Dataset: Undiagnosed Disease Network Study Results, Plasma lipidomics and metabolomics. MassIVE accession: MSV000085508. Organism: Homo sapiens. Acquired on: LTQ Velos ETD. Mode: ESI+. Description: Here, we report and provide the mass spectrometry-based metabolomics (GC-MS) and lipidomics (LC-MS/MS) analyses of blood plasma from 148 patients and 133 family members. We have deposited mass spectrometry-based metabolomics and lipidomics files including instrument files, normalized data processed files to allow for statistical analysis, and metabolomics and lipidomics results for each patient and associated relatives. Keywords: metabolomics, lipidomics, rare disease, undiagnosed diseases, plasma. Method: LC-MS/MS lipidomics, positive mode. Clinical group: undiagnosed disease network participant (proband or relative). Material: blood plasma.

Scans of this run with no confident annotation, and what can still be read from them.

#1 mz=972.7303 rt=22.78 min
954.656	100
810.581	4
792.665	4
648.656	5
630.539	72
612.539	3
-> Composition C54H102NO13+; not identified further. This scan alone may not settle the call. Some main peaks are unassigned, so the spectrum may be mixed.

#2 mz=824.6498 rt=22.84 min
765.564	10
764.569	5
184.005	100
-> Best ion formula, uncertain: C48H91NO7P+. This scan alone may not settle the call. Some main peaks are unassigned, so the spectrum may be mixed.

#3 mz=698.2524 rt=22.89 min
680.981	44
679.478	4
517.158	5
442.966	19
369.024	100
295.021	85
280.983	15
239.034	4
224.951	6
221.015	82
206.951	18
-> Reads as siloxane background ion. This scan alone may not settle the call.

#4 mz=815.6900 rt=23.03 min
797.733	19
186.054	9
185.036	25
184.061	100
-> Best ion formula, uncertain: C47H94N2O6P+. The selected precursor is its M+2 isotope peak.

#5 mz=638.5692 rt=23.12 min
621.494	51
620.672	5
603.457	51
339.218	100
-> Composition C39H76NO5+; not identified further. This scan alone may not settle the call. Some main peaks are unassigned, so the spectrum may be mixed.

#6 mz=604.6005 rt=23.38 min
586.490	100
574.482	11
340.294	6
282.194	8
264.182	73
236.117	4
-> Composition C40H78NO2+; not identified further. This scan alone may not settle the call. Some main peaks are unassigned, so the spectrum may be mixed.

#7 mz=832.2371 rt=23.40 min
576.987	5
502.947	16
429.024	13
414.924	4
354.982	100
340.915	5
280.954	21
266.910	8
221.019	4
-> Reads as siloxane background ion. This scan alone may not settle the call.

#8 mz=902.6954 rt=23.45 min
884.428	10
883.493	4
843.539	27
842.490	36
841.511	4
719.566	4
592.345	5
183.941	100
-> Best ion formula, uncertain: C54H97NO7P+. This scan alone may not settle the call. Some main peaks are unassigned, so the spectrum may be mixed.
